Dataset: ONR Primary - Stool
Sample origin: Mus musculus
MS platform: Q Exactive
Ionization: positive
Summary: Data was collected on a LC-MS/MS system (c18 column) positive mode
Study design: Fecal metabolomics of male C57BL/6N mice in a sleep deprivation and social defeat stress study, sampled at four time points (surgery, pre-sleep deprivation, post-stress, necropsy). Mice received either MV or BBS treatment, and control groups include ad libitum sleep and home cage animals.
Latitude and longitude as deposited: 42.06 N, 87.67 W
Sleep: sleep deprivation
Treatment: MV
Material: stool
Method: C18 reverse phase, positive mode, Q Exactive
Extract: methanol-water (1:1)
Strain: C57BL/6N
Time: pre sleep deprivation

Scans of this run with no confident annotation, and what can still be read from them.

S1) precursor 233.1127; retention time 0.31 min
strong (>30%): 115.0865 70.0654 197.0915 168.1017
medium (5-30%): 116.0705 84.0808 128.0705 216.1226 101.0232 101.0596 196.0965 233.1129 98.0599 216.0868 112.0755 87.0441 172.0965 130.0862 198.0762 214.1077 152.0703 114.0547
[M+H]+ of C9H16N2O5; best candidate, uncertain: N2-Succinyl-ornithine, NCCCC(NC(=O)CCC(=O)O)C(=O)O.
Possible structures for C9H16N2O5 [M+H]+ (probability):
N2-Succinyl-ornithine, NCCCC(NC(=O)CCC(=O)O)C(=O)O (0.63)
none of these (0.37)
Annotated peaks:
233.1129 C9H17N2O5+ (precursor)
216.0868 C9H14NO5+
198.0762 C9H12NO4+
197.0915 C9H13N2O3+
172.0965 C8H14NO3+
152.0703 C8H10NO2+
130.0862 C6H12NO2+
128.0705 C6H10NO2+
116.0705 C5H10NO2+
115.0865 C5H11N2O+
114.0547 C5H8NO2+
112.0755 C6H10NO+
101.0596 C5H9O2+
101.0232 C4H5O3+
98.0599 C5H8NO+
87.0441 C4H7O2+
84.0808 C5H10N+
70.0654 C4H8N+

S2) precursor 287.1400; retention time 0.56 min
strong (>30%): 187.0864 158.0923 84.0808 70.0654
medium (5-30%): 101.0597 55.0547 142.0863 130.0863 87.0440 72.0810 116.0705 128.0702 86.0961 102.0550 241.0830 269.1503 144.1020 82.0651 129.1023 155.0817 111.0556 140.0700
Fragments with one fitting formula: 155.0817 C7H11N2O2+, 142.0863 C7H12NO2+, 129.1023 C6H13N2O+, 128.0702 C6H10NO2+, 116.0705 C5H10NO2+, 111.0556 C5H7N2O+, 102.0550 C4H8NO2+, 101.0597 C5H9O2+, 87.0440 C4H7O2+, 86.0961 C5H12N+, 84.0808 C5H10N+, 82.0651 C5H8N+, 72.0810 C4H10N+, 70.0654 C4H8N+, 55.0547 C4H7+. Commonly read as 84.0808 (lysine or pipecolate immonium), 70.0654 (proline immonium), though other structures fit.

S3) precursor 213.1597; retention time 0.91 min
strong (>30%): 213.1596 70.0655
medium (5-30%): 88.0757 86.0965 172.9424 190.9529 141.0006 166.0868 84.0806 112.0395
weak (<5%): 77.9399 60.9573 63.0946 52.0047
Best ion formula, uncertain: C11H21N2O2+.
Annotated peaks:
213.1596 C11H21N2O2+ (precursor)
112.0395 C5H6NO2+
88.0757 C4H10NO+
86.0965 C5H12N+
84.0806 C5H10N+
70.0655 C4H8N+
52.0047 C2N2+•

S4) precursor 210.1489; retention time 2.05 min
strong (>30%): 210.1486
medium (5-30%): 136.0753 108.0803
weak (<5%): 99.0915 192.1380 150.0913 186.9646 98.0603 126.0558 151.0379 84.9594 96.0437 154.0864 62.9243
Ion C12H20NO2+, likely [M+H]+ of C12H19NO2; structure open.
Annotated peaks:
210.1486 C12H20NO2+ (precursor)
192.1380 C12H18NO+
154.0864 C8H12NO2+
150.0913 C9H12NO+
136.0753 C8H10NO+
126.0558 C6H8NO2+
108.0803 C7H10N+
98.0603 C5H8NO+
96.0437 C5H6NO+

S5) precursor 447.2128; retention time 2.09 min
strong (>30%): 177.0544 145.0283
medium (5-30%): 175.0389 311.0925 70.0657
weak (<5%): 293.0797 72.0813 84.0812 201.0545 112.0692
Fragments with one fitting formula: 70.0657 C4H8N+.

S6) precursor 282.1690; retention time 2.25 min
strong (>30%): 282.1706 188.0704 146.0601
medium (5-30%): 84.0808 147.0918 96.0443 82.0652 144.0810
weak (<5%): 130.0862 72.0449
Best ion formula, uncertain: C15H24NO4+. Another ion of the same compound would help confirm this.

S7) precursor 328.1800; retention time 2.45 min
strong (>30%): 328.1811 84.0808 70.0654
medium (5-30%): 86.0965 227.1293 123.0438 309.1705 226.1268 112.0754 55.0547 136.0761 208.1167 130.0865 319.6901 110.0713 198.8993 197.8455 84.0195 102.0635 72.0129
Fragments with one fitting formula: 136.0761 C8H10NO+, 130.0865 C6H12NO2+, 123.0438 C7H7O2+, 112.0754 C6H10NO+, 110.0713 C5H8N3+, 86.0965 C5H12N+, 84.0808 C5H10N+, 70.0654 C4H8N+, 55.0547 C4H7+. Commonly read as 136.0761 (tyrosine immonium), 110.0713 (histidine immonium), 86.0965 (leucine or isoleucine immonium), though other structures fit.

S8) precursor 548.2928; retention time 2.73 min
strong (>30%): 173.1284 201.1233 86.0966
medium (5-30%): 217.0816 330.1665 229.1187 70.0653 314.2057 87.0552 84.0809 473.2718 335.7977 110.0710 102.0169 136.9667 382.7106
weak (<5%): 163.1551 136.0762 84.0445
Fragments with one fitting formula: 173.1284 C8H17N2O2+, 110.0710 C5H8N3+, 87.0552 C3H7N2O+, 86.0966 C5H12N+, 84.0809 C5H10N+, 70.0653 C4H8N+. Commonly read as 86.0966 (leucine or isoleucine immonium), though other structures fit.

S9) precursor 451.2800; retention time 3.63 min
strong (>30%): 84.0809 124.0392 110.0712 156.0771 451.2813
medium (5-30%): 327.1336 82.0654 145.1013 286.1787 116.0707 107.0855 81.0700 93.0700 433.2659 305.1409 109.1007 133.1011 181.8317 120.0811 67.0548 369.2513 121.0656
Best ion formula, uncertain: C24H39N2O6+. This scan alone may not settle the call.
Annotated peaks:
451.2813 C24H39N2O6+ (precursor)
145.1013 C11H13+
133.1011 C10H13+
124.0392 C6H6NO2+
121.0656 C8H9O+
120.0811 C8H10N+
116.0707 C5H10NO2+
109.1007 C8H13+
107.0855 C8H11+
93.0700 C7H9+
84.0809 C5H10N+
82.0654 C5H8N+
81.0700 C6H9+
67.0548 C5H7+

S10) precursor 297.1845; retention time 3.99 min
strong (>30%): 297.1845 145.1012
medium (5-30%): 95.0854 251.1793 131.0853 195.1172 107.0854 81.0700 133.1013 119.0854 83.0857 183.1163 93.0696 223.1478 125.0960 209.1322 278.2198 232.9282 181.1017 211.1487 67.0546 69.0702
Losses from the precursor: CH2O2 to 251.1793. Fragments with one fitting formula: 145.1012 C11H13+, 133.1013 C10H13+, 131.0853 C10H11+, 125.0960 C8H13O+, 119.0854 C9H11+, 107.0854 C8H11+, 95.0854 C7H11+, 93.0696 C7H9+, 83.0857 C6H11+, 81.0700 C6H9+, 69.0702 C5H9+, 67.0546 C5H7+.

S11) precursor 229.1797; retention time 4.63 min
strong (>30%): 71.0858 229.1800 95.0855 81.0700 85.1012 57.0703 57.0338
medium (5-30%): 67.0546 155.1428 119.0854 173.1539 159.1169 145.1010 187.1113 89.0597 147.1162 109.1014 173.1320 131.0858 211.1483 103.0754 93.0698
Likely the lipid MG 10:0 (C13H26O4, [M+H-H2O]+).
Annotated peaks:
229.1800 C13H25O3+ (precursor)
173.1539 C10H21O2+
159.1169 C12H15+
155.1428 C10H19O+
147.1162 C11H15+
145.1010 C11H13+
131.0858 C10H11+
119.0854 C9H11+
109.1014 C8H13+
103.0754 C5H11O2+
95.0855 C7H11+
93.0698 C7H9+
85.1012 C6H13+
81.0700 C6H9+
71.0858 C5H11+
67.0546 C5H7+
57.0703 C4H9+
57.0338 C3H5O+

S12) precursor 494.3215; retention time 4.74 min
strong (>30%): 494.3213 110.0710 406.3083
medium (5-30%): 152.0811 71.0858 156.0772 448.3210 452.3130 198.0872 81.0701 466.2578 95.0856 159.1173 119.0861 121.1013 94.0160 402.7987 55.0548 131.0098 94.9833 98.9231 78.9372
Ion C26H44N3O6+, likely [M+H]+ of C26H43N3O6; structure open.
Possible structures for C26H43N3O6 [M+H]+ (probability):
CC(=O)N(C(=O)CCCCCCCCCCCCCCCCC(=O)O)C(Cc1cnc[nH]1)C(=O)O (in silico) (0.17)
none of these (0.83)
Annotated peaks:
494.3213 C26H44N3O6+ (precursor)
406.3083 C25H42O4+•
198.0872 C8H12N3O3+
159.1173 C12H15+
156.0772 C6H10N3O2+
152.0811 C7H10N3O+
121.1013 C9H13+
119.0861 C9H11+
110.0710 C5H8N3+
95.0856 C7H11+
94.0160 C4H2N2O+•
81.0701 C6H9+
71.0858 C5H11+
55.0548 C4H7+

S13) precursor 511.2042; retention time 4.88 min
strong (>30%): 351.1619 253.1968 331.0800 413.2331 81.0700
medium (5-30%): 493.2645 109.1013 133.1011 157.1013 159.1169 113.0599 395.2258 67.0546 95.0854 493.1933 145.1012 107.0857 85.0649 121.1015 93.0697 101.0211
Losses from the precursor: H2O to 493.1933. Fragments with one fitting formula: 159.1169 C12H15+, 157.1013 C12H13+, 145.1012 C11H13+, 133.1011 C10H13+, 121.1015 C9H13+, 113.0599 C6H9O2+, 109.1013 C8H13+, 107.0857 C8H11+, 95.0854 C7H11+, 93.0697 C7H9+, 85.0649 C5H9O+, 81.0700 C6H9+, 67.0546 C5H7+.

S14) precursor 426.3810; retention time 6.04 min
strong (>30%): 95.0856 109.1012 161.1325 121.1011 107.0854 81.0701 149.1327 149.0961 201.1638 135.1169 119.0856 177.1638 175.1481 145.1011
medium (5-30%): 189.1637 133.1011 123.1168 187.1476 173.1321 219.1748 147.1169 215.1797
Fragments with one fitting formula: 173.1321 C13H17+, 161.1325 C12H17+, 149.1327 C11H17+, 149.0961 C10H13O+, 147.1169 C11H15+, 145.1011 C11H13+, 135.1169 C10H15+, 133.1011 C10H13+, 123.1168 C9H15+, 121.1011 C9H13+, 119.0856 C9H11+, 109.1012 C8H13+, 107.0854 C8H11+, 95.0856 C7H11+, 81.0701 C6H9+.

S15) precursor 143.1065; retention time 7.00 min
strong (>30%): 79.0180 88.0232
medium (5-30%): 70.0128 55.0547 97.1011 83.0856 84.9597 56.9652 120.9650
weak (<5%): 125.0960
Ion C8H15O2+, likely [M+H]+ of C8H14O2; structure open. Some main peaks are unassigned, so the spectrum may be mixed.

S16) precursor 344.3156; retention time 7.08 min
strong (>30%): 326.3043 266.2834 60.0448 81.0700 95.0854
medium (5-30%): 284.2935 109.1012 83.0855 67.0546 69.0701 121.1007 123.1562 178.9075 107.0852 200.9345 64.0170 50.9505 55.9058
Likely the lipid Cer 20:0;O2 (C20H41NO3, [M+H]+).
Annotated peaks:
326.3043 C20H40NO2+
284.2935 C18H38NO+
266.2834 C18H36N+
121.1007 C9H13+
109.1012 C8H13+
107.0852 C8H11+
95.0854 C7H11+
83.0855 C6H11+
81.0700 C6H9+
69.0701 C5H9+
67.0546 C5H7+
60.0448 C2H6NO+
